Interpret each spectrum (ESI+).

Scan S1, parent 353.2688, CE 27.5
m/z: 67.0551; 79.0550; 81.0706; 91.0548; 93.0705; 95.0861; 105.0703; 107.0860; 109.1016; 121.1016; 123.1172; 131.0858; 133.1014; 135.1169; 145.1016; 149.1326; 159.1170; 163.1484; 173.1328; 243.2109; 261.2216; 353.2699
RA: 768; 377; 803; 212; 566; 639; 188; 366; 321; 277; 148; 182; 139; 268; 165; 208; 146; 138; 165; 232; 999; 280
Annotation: A weak lead: MG 18:3, C21H36O4, [M+H]+. Estimated probability 0.57.
Annotated peaks: m/z 353.2699 precursor; m/z 261.2216 C18H29O+ loss of C3H8O3; m/z 243.2109 C18H27+; m/z 173.1328 C13H17+; m/z 163.1484 C12H19+; m/z 159.1170 C12H15+; m/z 149.1326 C11H17+; m/z 145.1016 C11H13+; m/z 135.1169 C10H15+; m/z 133.1014 C10H13+; m/z 131.0858 C10H11+; m/z 123.1172 C9H15+; m/z 121.1016 C9H13+; m/z 109.1016 C8H13+; m/z 107.0860 C8H11+; m/z 105.0703 C8H9+; m/z 95.0861 C7H11+; m/z 93.0705 C7H9+; m/z 91.0548 C7H7+; m/z 81.0706 C6H9+; m/z 79.0550 C6H7+; m/z 67.0551 C5H7+

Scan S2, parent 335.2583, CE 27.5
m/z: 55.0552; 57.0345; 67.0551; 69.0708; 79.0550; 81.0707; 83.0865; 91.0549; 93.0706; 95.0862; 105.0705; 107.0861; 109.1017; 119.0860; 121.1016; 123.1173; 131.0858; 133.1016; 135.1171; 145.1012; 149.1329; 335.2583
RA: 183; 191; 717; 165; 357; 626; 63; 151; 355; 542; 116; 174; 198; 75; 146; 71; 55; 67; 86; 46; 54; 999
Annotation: A weak lead: MG 18:3, C21H36O4, [M+H-H2O]+. Estimated probability 0.60.
Annotated peaks: m/z 335.2583 precursor; m/z 149.1329 C11H17+; m/z 145.1012 C11H13+; m/z 135.1171 C10H15+; m/z 133.1016 C10H13+; m/z 131.0858 C10H11+; m/z 123.1173 C9H15+; m/z 121.1016 C9H13+; m/z 119.0860 C9H11+; m/z 109.1017 C8H13+; m/z 107.0861 C8H11+; m/z 105.0705 C8H9+; m/z 95.0862 C7H11+; m/z 93.0706 C7H9+; m/z 91.0549 C7H7+; m/z 83.0865 C6H11+; m/z 81.0707 C6H9+; m/z 79.0550 C6H7+; m/z 69.0708 C5H9+; m/z 67.0551 C5H7+; m/z 57.0345 C3H5O+; m/z 55.0552 C4H7+

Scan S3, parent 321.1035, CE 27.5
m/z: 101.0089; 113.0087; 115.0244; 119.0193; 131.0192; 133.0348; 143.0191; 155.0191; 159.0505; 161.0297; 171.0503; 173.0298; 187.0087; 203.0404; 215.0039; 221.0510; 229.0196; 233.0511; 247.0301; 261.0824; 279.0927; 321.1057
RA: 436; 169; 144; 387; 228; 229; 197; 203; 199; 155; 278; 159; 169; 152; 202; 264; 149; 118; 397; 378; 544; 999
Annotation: Neutral losses: C2H2O to 279.0927, C2H4O2 to 261.0824, C6H10O5 to 159.0505.

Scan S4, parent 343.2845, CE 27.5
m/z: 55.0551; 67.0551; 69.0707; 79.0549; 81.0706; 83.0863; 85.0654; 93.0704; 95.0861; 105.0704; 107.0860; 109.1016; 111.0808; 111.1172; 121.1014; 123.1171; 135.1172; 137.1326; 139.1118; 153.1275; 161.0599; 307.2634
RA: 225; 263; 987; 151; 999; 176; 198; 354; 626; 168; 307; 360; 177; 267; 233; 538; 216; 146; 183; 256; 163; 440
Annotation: Likely formula C20H38O4 ([M+H]+, ion C20H39O4+). Estimated probability 0.77.
Annotated peaks: m/z 307.2634 C20H35O2+ loss of 2 H2O; m/z 153.1275 C10H17O+; m/z 139.1118 C9H15O+; m/z 137.1326 C10H17+; m/z 135.1172 C10H15+; m/z 123.1171 C9H15+; m/z 121.1014 C9H13+; m/z 111.1172 C8H15+; m/z 111.0808 C7H11O+; m/z 109.1016 C8H13+; m/z 107.0860 C8H11+; m/z 105.0704 C8H9+; m/z 95.0861 C7H11+; m/z 93.0704 C7H9+; m/z 85.0654 C5H9O+; m/z 83.0863 C6H11+; m/z 81.0706 C6H9+; m/z 79.0549 C6H7+; m/z 69.0707 C5H9+; m/z 67.0551 C5H7+; m/z 55.0551 C4H7+

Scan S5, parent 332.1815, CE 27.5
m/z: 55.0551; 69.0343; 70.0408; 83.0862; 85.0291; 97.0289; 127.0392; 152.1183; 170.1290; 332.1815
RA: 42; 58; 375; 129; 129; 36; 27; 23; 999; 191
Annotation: Ion formula probably C14H26N3O6+. Estimated probability 0.51.
Annotated peaks: m/z 332.1815 precursor; m/z 170.1290 C8H16N3O+; m/z 85.0291 C4H5O2+; m/z 83.0862 C6H11+; m/z 69.0343 C4H5O+; m/z 55.0551 C4H7+

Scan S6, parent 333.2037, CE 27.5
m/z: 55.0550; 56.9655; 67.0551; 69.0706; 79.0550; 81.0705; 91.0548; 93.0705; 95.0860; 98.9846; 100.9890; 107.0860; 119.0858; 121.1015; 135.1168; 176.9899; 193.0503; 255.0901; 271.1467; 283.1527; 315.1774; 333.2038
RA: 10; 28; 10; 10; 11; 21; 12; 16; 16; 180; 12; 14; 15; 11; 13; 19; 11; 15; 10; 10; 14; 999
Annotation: Ion formula probably C18H30NaO4+. Estimated probability 0.51.
Annotated peaks: m/z 333.2038 precursor; m/z 135.1168 C10H15+; m/z 121.1015 C9H13+; m/z 119.0858 C9H11+; m/z 107.0860 C8H11+; m/z 95.0860 C7H11+; m/z 93.0705 C7H9+; m/z 91.0548 C7H7+; m/z 81.0705 C6H9+; m/z 79.0550 C6H7+; m/z 69.0706 C5H9+; m/z 67.0551 C5H7+; m/z 55.0550 C4H7+

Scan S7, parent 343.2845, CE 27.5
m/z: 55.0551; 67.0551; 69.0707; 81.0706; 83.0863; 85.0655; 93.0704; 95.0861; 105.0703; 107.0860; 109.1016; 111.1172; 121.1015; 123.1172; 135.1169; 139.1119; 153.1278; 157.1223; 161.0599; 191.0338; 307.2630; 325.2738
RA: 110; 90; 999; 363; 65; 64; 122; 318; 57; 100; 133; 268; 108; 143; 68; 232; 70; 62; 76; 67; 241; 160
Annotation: Likely formula C20H38O4 ([M+H]+, ion C20H39O4+). Estimated probability 0.75.
Annotated peaks: m/z 325.2738 C20H37O3+ loss of H2O; m/z 307.2630 C20H35O2+ loss of 2 H2O; m/z 157.1223 C9H17O2+; m/z 153.1278 C10H17O+; m/z 139.1119 C9H15O+; m/z 135.1169 C10H15+; m/z 123.1172 C9H15+; m/z 121.1015 C9H13+; m/z 111.1172 C8H15+; m/z 109.1016 C8H13+; m/z 107.0860 C8H11+; m/z 105.0703 C8H9+; m/z 95.0861 C7H11+; m/z 93.0704 C7H9+; m/z 85.0655 C5H9O+; m/z 83.0863 C6H11+; m/z 81.0706 C6H9+; m/z 69.0707 C5H9+; m/z 67.0551 C5H7+; m/z 55.0551 C4H7+

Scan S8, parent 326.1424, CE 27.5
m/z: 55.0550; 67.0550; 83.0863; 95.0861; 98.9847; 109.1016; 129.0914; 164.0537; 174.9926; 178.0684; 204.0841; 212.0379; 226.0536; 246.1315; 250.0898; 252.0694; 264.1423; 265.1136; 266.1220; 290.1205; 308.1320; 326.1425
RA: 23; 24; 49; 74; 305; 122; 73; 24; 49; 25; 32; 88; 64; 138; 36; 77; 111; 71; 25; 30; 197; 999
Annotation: Neutral losses: H2O to 308.1320. Fragments with one fitting formula: 129.0914 C7H13O2+, 109.1016 C8H13+, 95.0861 C7H11+, 83.0863 C6H11+, 67.0550 C5H7+, 55.0550 C4H7+.

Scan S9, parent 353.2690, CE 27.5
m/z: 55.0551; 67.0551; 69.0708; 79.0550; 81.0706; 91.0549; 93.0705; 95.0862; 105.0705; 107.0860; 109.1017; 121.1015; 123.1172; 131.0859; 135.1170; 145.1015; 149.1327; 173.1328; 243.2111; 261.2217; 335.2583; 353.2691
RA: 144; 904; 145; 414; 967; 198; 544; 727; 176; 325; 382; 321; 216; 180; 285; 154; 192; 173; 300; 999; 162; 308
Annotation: A weak lead: MG 18:3, C21H36O4, [M+H]+. Estimated probability 0.57.
Annotated peaks: m/z 353.2691 precursor; m/z 335.2583 C21H35O3+ loss of H2O; m/z 261.2217 C18H29O+ loss of C3H8O3; m/z 243.2111 C18H27+; m/z 173.1328 C13H17+; m/z 149.1327 C11H17+; m/z 145.1015 C11H13+; m/z 135.1170 C10H15+; m/z 131.0859 C10H11+; m/z 123.1172 C9H15+; m/z 121.1015 C9H13+; m/z 109.1017 C8H13+; m/z 107.0860 C8H11+; m/z 105.0705 C8H9+; m/z 95.0862 C7H11+; m/z 93.0705 C7H9+; m/z 91.0549 C7H7+; m/z 81.0706 C6H9+; m/z 79.0550 C6H7+; m/z 69.0708 C5H9+; m/z 67.0551 C5H7+; m/z 55.0551 C4H7+

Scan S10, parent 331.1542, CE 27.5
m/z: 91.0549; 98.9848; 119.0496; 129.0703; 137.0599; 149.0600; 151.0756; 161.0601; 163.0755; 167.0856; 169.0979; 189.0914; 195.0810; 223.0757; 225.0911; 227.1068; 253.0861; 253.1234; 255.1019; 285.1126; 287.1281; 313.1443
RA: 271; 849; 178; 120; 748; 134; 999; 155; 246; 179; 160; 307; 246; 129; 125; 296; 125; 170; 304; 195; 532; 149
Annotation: Likely formula C19H22O5 ([M+H]+, ion C19H23O5+). Estimated probability 0.86.
Annotated peaks: m/z 313.1443 C19H21O4+ loss of H2O; m/z 287.1281 C17H19O4+ loss of C2H4O; m/z 285.1126 C17H17O4+ loss of C2H6O; m/z 255.1019 C16H15O3+ loss of C3H8O2; m/z 253.1234 C17H17O2+ loss of C2H6O3; m/z 253.0861 C16H13O3+ loss of C3H10O2; m/z 227.1068 C15H15O2+; m/z 225.0911 C15H13O2+; m/z 195.0810 C14H11O+; m/z 189.0914 C12H13O2+; m/z 167.0856 C13H11+; m/z 163.0755 C10H11O2+; m/z 161.0601 C10H9O2+; m/z 151.0756 C9H11O2+; m/z 149.0600 C9H9O2+; m/z 137.0599 C8H9O2+; m/z 129.0703 C10H9+; m/z 119.0496 C8H7O+; m/z 91.0549 C7H7+

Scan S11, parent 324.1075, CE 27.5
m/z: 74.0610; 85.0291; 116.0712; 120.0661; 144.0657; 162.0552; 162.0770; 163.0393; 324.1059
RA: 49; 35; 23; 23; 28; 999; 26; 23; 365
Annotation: Likely formula C15H17NO7 ([M+H]+, ion C15H18NO7+). Estimated probability 0.87.
Annotated peaks: m/z 324.1059 precursor; m/z 162.0552 C9H8NO2+; m/z 74.0610 C3H8NO+

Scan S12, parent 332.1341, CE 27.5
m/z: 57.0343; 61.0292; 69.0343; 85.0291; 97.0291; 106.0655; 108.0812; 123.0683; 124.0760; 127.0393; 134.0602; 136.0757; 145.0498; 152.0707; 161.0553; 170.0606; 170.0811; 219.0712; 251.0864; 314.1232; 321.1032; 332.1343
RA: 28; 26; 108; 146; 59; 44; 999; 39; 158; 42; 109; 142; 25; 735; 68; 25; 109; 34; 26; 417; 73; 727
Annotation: Tentatively Pyridoxine + O-Hex, Cc1ncc(COC2OC(CO)C(O)C(O)C2O)c(CO)c1O or a related isomer (C14H21NO8, [M+H]+). Class: Pyridines and derivatives. Estimated probability 0.68.
Ranked candidates for C14H21NO8 [M+H]+: Pyridoxine + O-Hex, Cc1ncc(COC2OC(CO)C(O)C(O)C2O)c(CO)c1O (24%); Cc1ncc(COCC2OC(O)C(O)C(O)C2O)c(CO)c1O (6%); Cc1ncc(COC2(CO)OC(CO)C(O)C2O)c(CO)c1O (4%); other (66%)
Annotated peaks: m/z 332.1343 precursor; m/z 314.1232 C14H20NO7+ loss of H2O; m/z 170.0811 C8H12NO3+; m/z 152.0707 C8H10NO2+; m/z 136.0757 C8H10NO+; m/z 134.0602 C8H8NO+; m/z 127.0393 C6H7O3+; m/z 124.0760 C7H10NO+; m/z 108.0812 C7H10N+; m/z 106.0655 C7H8N+; m/z 97.0291 C5H5O2+; m/z 85.0291 C4H5O2+; m/z 69.0343 C4H5O+

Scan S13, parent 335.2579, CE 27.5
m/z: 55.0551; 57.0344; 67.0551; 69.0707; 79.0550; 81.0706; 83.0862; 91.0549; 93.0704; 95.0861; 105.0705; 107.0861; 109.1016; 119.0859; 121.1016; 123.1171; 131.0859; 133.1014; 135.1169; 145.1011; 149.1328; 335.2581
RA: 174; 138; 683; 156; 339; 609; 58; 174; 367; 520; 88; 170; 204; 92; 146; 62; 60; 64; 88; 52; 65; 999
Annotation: A weak lead: MG 18:3, C21H36O4, [M+H-H2O]+. Estimated probability 0.60.
Annotated peaks: m/z 335.2581 precursor; m/z 149.1328 C11H17+; m/z 145.1011 C11H13+; m/z 135.1169 C10H15+; m/z 133.1014 C10H13+; m/z 131.0859 C10H11+; m/z 123.1171 C9H15+; m/z 121.1016 C9H13+; m/z 119.0859 C9H11+; m/z 109.1016 C8H13+; m/z 107.0861 C8H11+; m/z 105.0705 C8H9+; m/z 95.0861 C7H11+; m/z 93.0704 C7H9+; m/z 91.0549 C7H7+; m/z 83.0862 C6H11+; m/z 81.0706 C6H9+; m/z 79.0550 C6H7+; m/z 69.0707 C5H9+; m/z 67.0551 C5H7+; m/z 57.0344 C3H5O+; m/z 55.0551 C4H7+

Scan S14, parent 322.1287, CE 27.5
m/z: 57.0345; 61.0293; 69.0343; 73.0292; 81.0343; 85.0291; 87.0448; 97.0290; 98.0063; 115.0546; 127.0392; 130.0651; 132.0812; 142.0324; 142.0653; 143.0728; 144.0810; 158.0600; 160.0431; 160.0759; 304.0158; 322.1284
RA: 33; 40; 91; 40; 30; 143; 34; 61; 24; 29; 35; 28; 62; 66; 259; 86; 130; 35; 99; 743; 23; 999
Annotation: Likely formula C16H19NO6 ([M+H]+, ion C16H20NO6+). Estimated probability 0.85.
Annotated peaks: m/z 322.1284 precursor; m/z 160.0759 C10H10NO+; m/z 158.0600 C10H8NO+; m/z 144.0810 C10H10N+; m/z 143.0728 C10H9N+•; m/z 142.0653 C10H8N+; m/z 132.0812 C9H10N+; m/z 127.0392 C6H7O3+; m/z 97.0290 C5H5O2+; m/z 87.0448 C4H7O2+; m/z 85.0291 C4H5O2+; m/z 81.0343 C5H5O+; m/z 73.0292 C3H5O2+; m/z 69.0343 C4H5O+; m/z 61.0293 C2H5O2+; m/z 57.0345 C3H5O+

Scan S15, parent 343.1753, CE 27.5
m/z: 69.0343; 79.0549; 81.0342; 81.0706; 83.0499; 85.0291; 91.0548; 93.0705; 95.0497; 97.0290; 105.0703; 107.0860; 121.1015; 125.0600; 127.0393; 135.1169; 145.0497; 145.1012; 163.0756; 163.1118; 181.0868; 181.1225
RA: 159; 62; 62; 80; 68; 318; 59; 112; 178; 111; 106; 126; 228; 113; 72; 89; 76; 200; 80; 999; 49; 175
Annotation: Likely formula C17H26O7 ([M+H]+, ion C17H27O7+). Estimated probability 0.75.
Ranked candidates for C17H26O7 [M+H]+: Jasmolone glucoside, CCC=CCC1=C(C)C(OC2OC(CO)C(O)C(O)C2O)CC1=O (13%); other (87%)
Annotated peaks: m/z 181.1225 C11H17O2+; m/z 181.0868 C10H13O3+; m/z 163.1118 C11H15O+; m/z 163.0756 C10H11O2+; m/z 145.1012 C11H13+; m/z 145.0497 C6H9O4+; m/z 135.1169 C10H15+; m/z 127.0393 C6H7O3+; m/z 125.0600 C7H9O2+; m/z 121.1015 C9H13+; m/z 107.0860 C8H11+; m/z 105.0703 C8H9+; m/z 97.0290 C5H5O2+; m/z 95.0497 C6H7O+; m/z 93.0705 C7H9+; m/z 91.0548 C7H7+; m/z 85.0291 C4H5O2+; m/z 83.0499 C5H7O+; m/z 81.0706 C6H9+; m/z 81.0342 C5H5O+; m/z 79.0549 C6H7+; m/z 69.0343 C4H5O+

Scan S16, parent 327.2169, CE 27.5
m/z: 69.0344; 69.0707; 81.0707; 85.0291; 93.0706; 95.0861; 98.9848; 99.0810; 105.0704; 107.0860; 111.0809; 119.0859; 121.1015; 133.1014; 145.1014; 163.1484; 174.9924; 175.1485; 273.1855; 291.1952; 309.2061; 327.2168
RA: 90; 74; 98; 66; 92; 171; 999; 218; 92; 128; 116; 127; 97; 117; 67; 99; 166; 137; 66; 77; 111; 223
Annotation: Ion formula probably C18H31O5+.

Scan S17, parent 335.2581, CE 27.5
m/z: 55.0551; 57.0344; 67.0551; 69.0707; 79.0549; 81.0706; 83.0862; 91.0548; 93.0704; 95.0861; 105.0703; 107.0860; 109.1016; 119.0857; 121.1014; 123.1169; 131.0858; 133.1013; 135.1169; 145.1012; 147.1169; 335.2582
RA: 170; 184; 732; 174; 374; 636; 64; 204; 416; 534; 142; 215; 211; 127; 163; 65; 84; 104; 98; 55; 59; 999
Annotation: A weak lead: MG 18:3, C21H36O4, [M+H-H2O]+. Estimated probability 0.60.
Annotated peaks: m/z 335.2582 precursor; m/z 147.1169 C11H15+; m/z 145.1012 C11H13+; m/z 135.1169 C10H15+; m/z 133.1013 C10H13+; m/z 131.0858 C10H11+; m/z 123.1169 C9H15+; m/z 121.1014 C9H13+; m/z 119.0857 C9H11+; m/z 109.1016 C8H13+; m/z 107.0860 C8H11+; m/z 105.0703 C8H9+; m/z 95.0861 C7H11+; m/z 93.0704 C7H9+; m/z 91.0548 C7H7+; m/z 83.0862 C6H11+; m/z 81.0706 C6H9+; m/z 79.0549 C6H7+; m/z 69.0707 C5H9+; m/z 67.0551 C5H7+; m/z 57.0344 C3H5O+; m/z 55.0551 C4H7+

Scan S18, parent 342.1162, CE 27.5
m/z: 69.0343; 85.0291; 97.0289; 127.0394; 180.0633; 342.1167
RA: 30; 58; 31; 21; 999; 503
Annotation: Ion formula probably C13H21NNaO8+. Estimated probability 0.57.
Annotated peaks: m/z 342.1167 precursor; m/z 180.0633 C7H11NNaO3+; m/z 85.0291 C4H5O2+

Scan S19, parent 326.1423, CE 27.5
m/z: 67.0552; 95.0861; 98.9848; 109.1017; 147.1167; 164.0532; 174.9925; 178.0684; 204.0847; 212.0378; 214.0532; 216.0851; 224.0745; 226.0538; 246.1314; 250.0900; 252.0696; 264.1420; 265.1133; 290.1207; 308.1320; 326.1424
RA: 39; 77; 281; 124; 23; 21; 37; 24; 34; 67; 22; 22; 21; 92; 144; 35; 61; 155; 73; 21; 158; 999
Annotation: Neutral losses: H2O to 308.1320. Fragments with one fitting formula: 147.1167 C11H15+, 109.1017 C8H13+, 95.0861 C7H11+.

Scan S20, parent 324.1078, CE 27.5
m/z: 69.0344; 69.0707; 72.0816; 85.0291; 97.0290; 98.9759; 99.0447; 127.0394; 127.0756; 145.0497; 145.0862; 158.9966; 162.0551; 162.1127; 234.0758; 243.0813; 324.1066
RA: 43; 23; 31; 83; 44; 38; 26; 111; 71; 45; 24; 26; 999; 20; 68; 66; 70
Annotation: Likely formula C15H17NO7 ([M+H]+, ion C15H18NO7+). Estimated probability 0.84.
Annotated peaks: m/z 324.1066 precursor; m/z 234.0758 C12H12NO4+ loss of C3H6O3; m/z 162.0551 C9H8NO2+; m/z 145.0497 C6H9O4+; m/z 127.0756 C7H11O2+; m/z 127.0394 C6H7O3+; m/z 97.0290 C5H5O2+; m/z 85.0291 C4H5O2+; m/z 69.0344 C4H5O+

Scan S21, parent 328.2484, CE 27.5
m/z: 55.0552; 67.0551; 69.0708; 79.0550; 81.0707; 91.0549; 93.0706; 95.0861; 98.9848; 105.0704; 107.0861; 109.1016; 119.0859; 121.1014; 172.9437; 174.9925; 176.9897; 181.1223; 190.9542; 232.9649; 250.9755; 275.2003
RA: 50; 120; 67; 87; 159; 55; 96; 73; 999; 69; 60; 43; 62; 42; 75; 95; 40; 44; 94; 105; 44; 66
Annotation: Likely formula C18H30O4 ([M+NH4]+, ion C18H34NO4+). Some main peaks are unassigned, so the spectrum may be mixed.

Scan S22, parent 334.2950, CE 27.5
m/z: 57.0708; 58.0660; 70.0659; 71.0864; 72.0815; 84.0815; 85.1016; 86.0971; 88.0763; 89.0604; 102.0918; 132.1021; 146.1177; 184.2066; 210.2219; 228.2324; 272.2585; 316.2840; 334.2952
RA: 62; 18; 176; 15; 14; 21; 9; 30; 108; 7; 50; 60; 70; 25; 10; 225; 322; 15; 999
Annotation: Tentatively 2-[2-[decyl-[2-(2-hydroxyethoxy)ethyl]amino]ethoxy]ethanol, CCCCCCCCCCN(CCOCCO)CCOCCO or a related isomer (C18H39NO4, [M+H]+). Estimated probability 0.62.
Ranked candidates for C18H39NO4 [M+H]+: 2-[2-[decyl-[2-(2-hydroxyethoxy)ethyl]amino]ethoxy]ethanol, CCCCCCCCCCN(CCOCCO)CCOCCO (62%); other (38%)
Annotated peaks: m/z 334.2952 precursor; m/z 272.2585 C16H34NO2+ loss of C2H6O2; m/z 228.2324 C14H30NO+; m/z 184.2066 C12H26N+; m/z 146.1177 C7H16NO2+; m/z 132.1021 C6H14NO2+; m/z 102.0918 C5H12NO+; m/z 88.0763 C4H10NO+; m/z 86.0971 C5H12N+; m/z 84.0815 C5H10N+; m/z 72.0815 C4H10N+; m/z 71.0864 C5H11+; m/z 70.0659 C4H8N+; m/z 58.0660 C3H8N+; m/z 57.0708 C4H9+

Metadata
Species named by the depositors: Camellia sinensis
MS platform: Q Exactive
Project: Reference metabolome of Camellia sinensis, several tissues, redundant spectra removed
